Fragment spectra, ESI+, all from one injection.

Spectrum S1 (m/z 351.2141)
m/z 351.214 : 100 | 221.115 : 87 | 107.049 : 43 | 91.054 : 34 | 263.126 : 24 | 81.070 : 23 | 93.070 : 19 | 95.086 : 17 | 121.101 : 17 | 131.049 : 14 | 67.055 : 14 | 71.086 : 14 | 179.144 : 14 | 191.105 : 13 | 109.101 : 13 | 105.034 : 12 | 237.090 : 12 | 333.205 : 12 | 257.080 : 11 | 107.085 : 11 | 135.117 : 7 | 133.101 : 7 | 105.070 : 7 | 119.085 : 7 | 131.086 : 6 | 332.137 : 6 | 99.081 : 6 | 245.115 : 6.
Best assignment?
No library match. Ranked ion formulas (unconfirmed): C18H32NaO5+ (92% of fragment height). Precursor loses H2O to 333.205. By mass alone: 135.117 C10H15+, 133.101 C10H13+, 131.086 C10H11+, 121.101 C9H13+, 119.085 C9H11+, 109.101 C8H13+, 107.085 C8H11+, 105.070 C8H9+, 95.086 C7H11+, 93.070 C7H9+, 91.054 C7H7+, 81.070 C6H9+, 71.086 C5H11+, 67.055 C5H7+. Possible markers: 91.054 (benzyl or tropylium). RT 5.0 min.

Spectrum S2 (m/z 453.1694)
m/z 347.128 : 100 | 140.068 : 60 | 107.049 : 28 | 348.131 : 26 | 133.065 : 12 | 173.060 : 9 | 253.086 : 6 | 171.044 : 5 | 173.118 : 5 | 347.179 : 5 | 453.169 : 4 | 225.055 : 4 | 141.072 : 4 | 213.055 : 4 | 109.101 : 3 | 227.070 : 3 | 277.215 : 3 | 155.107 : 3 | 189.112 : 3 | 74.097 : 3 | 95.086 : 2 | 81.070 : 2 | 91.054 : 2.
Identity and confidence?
Tentative composition C29H25O5+. Confidence 0.58. RT 4.9 min.
Possible structures for C29H24O5 [M+H]+ (probability): Chamuvaritin, O=C(CCc1ccccc1)c1c(O)c(Cc2ccccc2O)c2c(c1O)Cc1ccccc1O2 0.33; Isochamuvaritin, O=C(CCc1ccccc1)c1c(O)c(Cc2ccccc2O)c(O)c2c1Oc1ccccc1C2 0.11; O=C(CCc1ccccc1)C1c2ccccc2Oc2c(Cc3ccccc3O)c(O)cc(O)c21 0.06; none of these 0.50
Annotated peaks: m/z 107.049 C7H7O+; m/z 133.065 C9H9O+; m/z 171.044 C11H7O2+; m/z 173.060 C11H9O2+; m/z 225.055 C14H9O3+; m/z 253.086 C16H13O3+; m/z 347.128 C22H19O4+; m/z 347.179 C27H23+; m/z 453.169 C29H25O5+ precursor

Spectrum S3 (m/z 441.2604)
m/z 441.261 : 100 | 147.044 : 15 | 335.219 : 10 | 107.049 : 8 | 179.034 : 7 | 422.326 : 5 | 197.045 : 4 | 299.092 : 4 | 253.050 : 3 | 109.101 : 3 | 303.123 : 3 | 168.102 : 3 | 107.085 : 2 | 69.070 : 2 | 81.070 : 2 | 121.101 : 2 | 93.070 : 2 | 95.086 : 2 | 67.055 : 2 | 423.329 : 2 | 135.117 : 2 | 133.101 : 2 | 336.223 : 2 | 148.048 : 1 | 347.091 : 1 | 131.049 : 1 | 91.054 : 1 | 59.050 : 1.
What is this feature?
Tentative composition C27H37O5+. A better scan would help confirm this. Confidence 0.72. RT 5.0 min.
Annotated peaks: m/z 59.050 C3H7O+; m/z 67.055 C5H7+; m/z 69.070 C5H9+; m/z 81.070 C6H9+; m/z 91.054 C7H7+; m/z 93.070 C7H9+; m/z 95.086 C7H11+; m/z 107.049 C7H7O+; m/z 107.085 C8H11+; m/z 109.101 C8H13+; m/z 121.101 C9H13+; m/z 131.049 C9H7O+; m/z 133.101 C10H13+; m/z 135.117 C10H15+; m/z 179.034 C9H7O4+; m/z 197.045 C9H9O5+; m/z 299.092 C17H15O5+; m/z 303.123 C17H19O5+; m/z 441.261 C27H37O5+ precursor

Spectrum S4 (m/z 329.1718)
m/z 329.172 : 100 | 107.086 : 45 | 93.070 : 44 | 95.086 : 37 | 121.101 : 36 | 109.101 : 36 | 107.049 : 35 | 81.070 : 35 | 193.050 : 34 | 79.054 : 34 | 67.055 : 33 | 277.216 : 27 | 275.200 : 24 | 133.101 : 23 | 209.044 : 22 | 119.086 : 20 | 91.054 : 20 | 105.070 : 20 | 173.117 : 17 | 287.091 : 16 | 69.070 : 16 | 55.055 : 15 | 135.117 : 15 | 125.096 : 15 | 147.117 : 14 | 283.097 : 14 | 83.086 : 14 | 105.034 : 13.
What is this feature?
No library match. Ranked ion formulas (unconfirmed): C18H26NaO4+ (82% of fragment height). By mass alone: 147.117 C11H15+, 135.117 C10H15+, 133.101 C10H13+, 121.101 C9H13+, 119.086 C9H11+, 109.101 C8H13+, 107.086 C8H11+, 105.070 C8H9+, 95.086 C7H11+, 93.070 C7H9+, 91.054 C7H7+, 83.086 C6H11+, 81.070 C6H9+, 79.054 C6H7+, 69.070 C5H9+, 67.055 C5H7+, 55.055 C4H7+. Possible markers: 91.054 (benzyl or tropylium). RT 4.5 min.

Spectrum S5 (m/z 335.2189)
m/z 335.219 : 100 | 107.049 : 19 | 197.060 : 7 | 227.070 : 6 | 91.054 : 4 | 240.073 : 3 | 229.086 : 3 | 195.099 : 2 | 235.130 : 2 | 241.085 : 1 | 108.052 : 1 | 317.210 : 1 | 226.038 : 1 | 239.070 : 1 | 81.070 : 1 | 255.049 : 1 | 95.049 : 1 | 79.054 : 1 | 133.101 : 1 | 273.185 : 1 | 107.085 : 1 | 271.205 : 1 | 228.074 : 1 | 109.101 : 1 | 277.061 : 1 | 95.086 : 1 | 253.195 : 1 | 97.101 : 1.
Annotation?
Tentative composition C18H32NaO4+. Confidence 0.68. RT 5.0 min.
Annotated peaks: m/z 79.054 C6H7+; m/z 81.070 C6H9+; m/z 91.054 C7H7+; m/z 95.049 C6H7O+; m/z 95.086 C7H11+; m/z 97.101 C7H13+; m/z 107.049 C7H7O+; m/z 107.085 C8H11+; m/z 109.101 C8H13+; m/z 133.101 C10H13+; m/z 195.099 C9H16NaO3+; m/z 235.130 C12H20NaO3+; m/z 271.205 C17H28NaO+ (CH2O2 + H2O lost); m/z 317.210 C18H30NaO3+ (H2O lost); m/z 335.219 C18H32NaO4+ precursor

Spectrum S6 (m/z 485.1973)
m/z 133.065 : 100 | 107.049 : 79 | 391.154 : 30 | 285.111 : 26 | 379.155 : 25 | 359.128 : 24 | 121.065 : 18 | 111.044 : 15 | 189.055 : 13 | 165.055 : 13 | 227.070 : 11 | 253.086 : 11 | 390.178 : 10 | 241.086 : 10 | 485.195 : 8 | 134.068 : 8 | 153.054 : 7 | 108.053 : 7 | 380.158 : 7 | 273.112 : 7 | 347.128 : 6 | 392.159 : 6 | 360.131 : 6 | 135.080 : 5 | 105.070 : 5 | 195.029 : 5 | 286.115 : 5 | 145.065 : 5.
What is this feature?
Ion C30H29O6+, likely [M+H]+ of C30H28O6; structure open. Confidence 0.75. RT 5.1 min.
Possible structures for C30H28O6 [M+H]+ (probability): diuvaretin, COc1c(Cc2ccccc2O)c(O)c(Cc2ccccc2O)c(O)c1C(=O)CCc1ccccc1 0.48; Angoluvarin, COc1cc(O)c(Cc2cc(Cc3ccccc3O)ccc2O)c(O)c1C(=O)CCc1ccccc1 0.09; none of these 0.43
Annotated peaks: m/z 105.070 C8H9+; m/z 107.049 C7H7O+; m/z 111.044 C6H7O2+; m/z 121.065 C8H9O+; m/z 133.065 C9H9O+; m/z 135.080 C9H11O+; m/z 145.065 C10H9O+; m/z 153.054 C8H9O3+; m/z 165.055 C9H9O3+; m/z 189.055 C11H9O3+; m/z 195.029 C9H7O5+; m/z 227.070 C14H11O3+; m/z 241.086 C15H13O3+; m/z 253.086 C16H13O3+; m/z 273.112 C16H17O4+; m/z 285.111 C17H17O4+; m/z 347.128 C22H19O4+; m/z 359.128 C23H19O4+; m/z 379.155 C23H23O5+; m/z 391.154 C24H23O5+ (C6H6O lost); m/z 485.195 C30H29O6+ precursor

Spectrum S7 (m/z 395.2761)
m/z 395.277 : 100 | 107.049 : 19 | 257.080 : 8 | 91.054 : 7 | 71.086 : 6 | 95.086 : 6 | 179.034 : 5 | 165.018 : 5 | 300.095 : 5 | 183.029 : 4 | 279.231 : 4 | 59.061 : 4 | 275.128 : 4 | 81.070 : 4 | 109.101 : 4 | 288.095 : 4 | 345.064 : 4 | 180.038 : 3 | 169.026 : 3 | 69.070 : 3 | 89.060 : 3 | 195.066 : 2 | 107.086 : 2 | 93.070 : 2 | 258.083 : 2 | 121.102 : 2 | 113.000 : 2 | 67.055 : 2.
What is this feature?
Ion C21H40NaO5+, likely [M+Na]+ of C21H40O5; structure open. A better scan would help confirm this. Confidence 0.71. RT 5.1 min.
Annotated peaks: m/z 67.055 C5H7+; m/z 69.070 C5H9+; m/z 71.086 C5H11+; m/z 81.070 C6H9+; m/z 91.054 C7H7+; m/z 93.070 C7H9+; m/z 95.086 C7H11+; m/z 107.049 C7H7O+; m/z 107.086 C8H11+; m/z 109.101 C8H13+; m/z 121.102 C9H13+; m/z 395.277 C21H40NaO5+ precursor

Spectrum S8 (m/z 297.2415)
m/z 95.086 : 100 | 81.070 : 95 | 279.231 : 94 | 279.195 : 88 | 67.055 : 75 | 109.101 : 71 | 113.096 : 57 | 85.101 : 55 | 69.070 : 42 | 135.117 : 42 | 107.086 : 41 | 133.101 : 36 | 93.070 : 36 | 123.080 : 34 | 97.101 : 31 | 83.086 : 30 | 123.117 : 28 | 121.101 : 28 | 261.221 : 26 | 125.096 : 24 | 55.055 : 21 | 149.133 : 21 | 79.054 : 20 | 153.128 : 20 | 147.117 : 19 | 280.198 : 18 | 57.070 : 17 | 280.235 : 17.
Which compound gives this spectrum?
Tentatively the lipid FA 18:2;O (C18H32O3, [M+H]+). Confidence 0.53. RT 4.5 min.
Annotated peaks: m/z 55.055 C4H7+; m/z 57.070 C4H9+; m/z 67.055 C5H7+; m/z 69.070 C5H9+; m/z 79.054 C6H7+; m/z 81.070 C6H9+; m/z 83.086 C6H11+; m/z 85.101 C6H13+; m/z 93.070 C7H9+; m/z 95.086 C7H11+; m/z 97.101 C7H13+; m/z 107.086 C8H11+; m/z 109.101 C8H13+; m/z 113.096 C7H13O+; m/z 121.101 C9H13+; m/z 123.080 C8H11O+; m/z 123.117 C9H15+; m/z 125.096 C8H13O+; m/z 133.101 C10H13+; m/z 135.117 C10H15+; m/z 147.117 C11H15+; m/z 149.133 C11H17+; m/z 153.128 C10H17O+; m/z 261.221 C18H29O+ (2 H2O lost); m/z 279.231 C18H31O2+ (H2O lost)

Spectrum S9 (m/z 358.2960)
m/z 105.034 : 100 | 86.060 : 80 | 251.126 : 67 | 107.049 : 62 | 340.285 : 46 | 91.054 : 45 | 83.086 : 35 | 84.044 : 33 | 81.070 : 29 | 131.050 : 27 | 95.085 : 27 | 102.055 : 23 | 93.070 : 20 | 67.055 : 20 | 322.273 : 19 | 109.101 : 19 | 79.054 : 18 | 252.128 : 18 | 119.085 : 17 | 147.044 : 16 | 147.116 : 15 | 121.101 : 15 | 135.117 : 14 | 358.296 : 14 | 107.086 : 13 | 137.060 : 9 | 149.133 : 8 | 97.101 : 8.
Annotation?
Tentative composition C20H40NO4+. Confidence 0.65. RT 4.8 min.
Annotated peaks: m/z 67.055 C5H7+; m/z 79.054 C6H7+; m/z 81.070 C6H9+; m/z 83.086 C6H11+; m/z 91.054 C7H7+; m/z 93.070 C7H9+; m/z 95.085 C7H11+; m/z 97.101 C7H13+; m/z 105.034 C7H5O+; m/z 107.049 C7H7O+; m/z 107.086 C8H11+; m/z 109.101 C8H13+; m/z 119.085 C9H11+; m/z 121.101 C9H13+; m/z 131.050 C9H7O+; m/z 135.117 C10H15+; m/z 137.060 C8H9O2+; m/z 147.116 C11H15+; m/z 149.133 C11H17+; m/z 322.273 C20H36NO2+ (2 H2O lost); m/z 340.285 C20H38NO3+ (H2O lost); m/z 358.296 C20H40NO4+ precursor

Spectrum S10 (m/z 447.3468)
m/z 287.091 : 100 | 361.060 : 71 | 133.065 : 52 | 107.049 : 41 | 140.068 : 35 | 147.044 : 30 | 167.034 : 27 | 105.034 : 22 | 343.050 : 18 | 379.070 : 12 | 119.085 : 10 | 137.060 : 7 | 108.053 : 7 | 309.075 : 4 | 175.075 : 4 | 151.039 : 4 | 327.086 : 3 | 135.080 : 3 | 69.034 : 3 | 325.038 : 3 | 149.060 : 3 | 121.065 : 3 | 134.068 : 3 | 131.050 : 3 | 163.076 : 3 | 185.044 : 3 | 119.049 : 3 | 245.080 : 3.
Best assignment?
Tentative composition C28H47O4+. Much of the strong signal is not assigned to this ion. RT 4.4 min.

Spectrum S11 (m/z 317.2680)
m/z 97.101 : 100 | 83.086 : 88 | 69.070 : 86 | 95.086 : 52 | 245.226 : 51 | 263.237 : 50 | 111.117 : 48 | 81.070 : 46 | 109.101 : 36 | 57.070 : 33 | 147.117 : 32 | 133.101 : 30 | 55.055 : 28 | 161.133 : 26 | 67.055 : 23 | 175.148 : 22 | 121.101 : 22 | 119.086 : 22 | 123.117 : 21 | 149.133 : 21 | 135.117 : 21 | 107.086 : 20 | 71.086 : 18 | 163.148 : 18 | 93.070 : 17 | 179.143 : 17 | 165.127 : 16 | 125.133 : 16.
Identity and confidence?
Likely 9,10-Dihydroxystearic acid, CCCCCCCCC(O)C(O)CCCCCCCC(=O)O or a close isomer (C18H36O4, [M+H]+). Class: Fatty Acyls. Confidence 0.83. RT 4.7 min.
Annotated peaks: m/z 55.055 C4H7+; m/z 57.070 C4H9+; m/z 67.055 C5H7+; m/z 69.070 C5H9+; m/z 71.086 C5H11+; m/z 81.070 C6H9+; m/z 83.086 C6H11+; m/z 93.070 C7H9+; m/z 95.086 C7H11+; m/z 97.101 C7H13+; m/z 107.086 C8H11+; m/z 109.101 C8H13+; m/z 111.117 C8H15+; m/z 119.086 C9H11+; m/z 121.101 C9H13+; m/z 123.117 C9H15+; m/z 125.133 C9H17+; m/z 133.101 C10H13+; m/z 135.117 C10H15+; m/z 147.117 C11H15+; m/z 149.133 C11H17+; m/z 161.133 C12H17+; m/z 163.148 C12H19+; m/z 165.127 C11H17O+; m/z 245.226 C18H29+ (H8O4 lost); m/z 263.237 C18H31O+ (3 H2O lost)

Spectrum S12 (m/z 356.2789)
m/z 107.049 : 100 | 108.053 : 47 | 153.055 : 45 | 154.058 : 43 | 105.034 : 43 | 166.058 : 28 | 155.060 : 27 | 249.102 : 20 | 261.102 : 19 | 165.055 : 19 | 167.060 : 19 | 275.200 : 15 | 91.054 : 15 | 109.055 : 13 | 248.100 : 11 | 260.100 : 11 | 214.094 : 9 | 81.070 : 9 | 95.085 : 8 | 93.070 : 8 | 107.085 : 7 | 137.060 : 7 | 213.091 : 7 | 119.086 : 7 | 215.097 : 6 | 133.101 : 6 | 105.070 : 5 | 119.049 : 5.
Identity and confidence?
Tentative composition C20H38NO4+. Much of the strong signal is not assigned to this ion. RT 4.6 min.

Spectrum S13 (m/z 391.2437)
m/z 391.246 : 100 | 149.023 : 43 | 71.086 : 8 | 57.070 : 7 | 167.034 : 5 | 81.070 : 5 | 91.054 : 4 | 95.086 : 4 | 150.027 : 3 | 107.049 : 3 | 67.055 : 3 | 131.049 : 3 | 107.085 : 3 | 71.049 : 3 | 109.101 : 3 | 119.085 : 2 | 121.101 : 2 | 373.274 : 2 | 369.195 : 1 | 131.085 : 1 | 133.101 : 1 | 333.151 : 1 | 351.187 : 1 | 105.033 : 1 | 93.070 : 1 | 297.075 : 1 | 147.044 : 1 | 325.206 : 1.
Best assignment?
Ion C21H36NaO5+, likely [M+Na]+ of C21H36O5; structure open. A better scan would help confirm this. Confidence 0.86. RT 5.1 min.
Annotated peaks: m/z 57.070 C4H9+; m/z 67.055 C5H7+; m/z 71.049 C4H7O+; m/z 71.086 C5H11+; m/z 81.070 C6H9+; m/z 91.054 C7H7+; m/z 95.086 C7H11+; m/z 107.049 C7H7O+; m/z 107.085 C8H11+; m/z 109.101 C8H13+; m/z 119.085 C9H11+; m/z 121.101 C9H13+; m/z 131.049 C9H7O+; m/z 149.023 C8H5O3+; m/z 167.034 C8H7O4+; m/z 391.246 C21H36NaO5+ precursor

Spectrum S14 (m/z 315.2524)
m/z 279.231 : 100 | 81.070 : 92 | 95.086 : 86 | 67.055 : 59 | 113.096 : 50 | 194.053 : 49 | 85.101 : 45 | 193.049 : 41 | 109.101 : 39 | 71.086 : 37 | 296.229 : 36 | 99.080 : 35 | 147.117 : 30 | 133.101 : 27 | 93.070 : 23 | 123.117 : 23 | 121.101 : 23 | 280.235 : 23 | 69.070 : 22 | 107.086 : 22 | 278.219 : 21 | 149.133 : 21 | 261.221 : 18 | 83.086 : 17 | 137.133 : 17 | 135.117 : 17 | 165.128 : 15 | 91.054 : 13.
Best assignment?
Ion C18H35O4+, likely [M+H]+ of C18H34O4; structure open. Confidence 0.91. RT 4.9 min.
Annotated peaks: m/z 67.055 C5H7+; m/z 69.070 C5H9+; m/z 71.086 C5H11+; m/z 81.070 C6H9+; m/z 83.086 C6H11+; m/z 85.101 C6H13+; m/z 91.054 C7H7+; m/z 93.070 C7H9+; m/z 95.086 C7H11+; m/z 99.080 C6H11O+; m/z 107.086 C8H11+; m/z 109.101 C8H13+; m/z 113.096 C7H13O+; m/z 121.101 C9H13+; m/z 123.117 C9H15+; m/z 133.101 C10H13+; m/z 135.117 C10H15+; m/z 137.133 C10H17+; m/z 147.117 C11H15+; m/z 149.133 C11H17+; m/z 165.128 C11H17O+; m/z 261.221 C18H29O+ (3 H2O lost); m/z 279.231 C18H31O2+ (2 H2O lost)

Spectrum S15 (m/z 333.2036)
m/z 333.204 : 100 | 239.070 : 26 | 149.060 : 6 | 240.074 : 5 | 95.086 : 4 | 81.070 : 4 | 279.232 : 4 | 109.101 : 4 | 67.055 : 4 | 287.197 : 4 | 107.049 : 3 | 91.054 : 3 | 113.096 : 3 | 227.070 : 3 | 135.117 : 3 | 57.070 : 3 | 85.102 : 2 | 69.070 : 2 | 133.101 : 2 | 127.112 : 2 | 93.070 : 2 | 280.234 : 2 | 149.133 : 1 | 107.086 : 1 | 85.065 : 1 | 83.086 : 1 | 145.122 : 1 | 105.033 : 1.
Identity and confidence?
Tentative composition C20H29O4+. A better scan would help confirm this. RT 5.0 min.

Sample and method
Sample origin: Mus musculus
Instrument: Q Exactive
Study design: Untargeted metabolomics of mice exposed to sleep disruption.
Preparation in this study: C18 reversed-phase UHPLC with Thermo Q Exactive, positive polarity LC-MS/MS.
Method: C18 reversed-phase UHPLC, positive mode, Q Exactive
Treatment: sleep disruption (group not specified)
Strain: C57BL/6N
Dataset: ONR MouseStudy
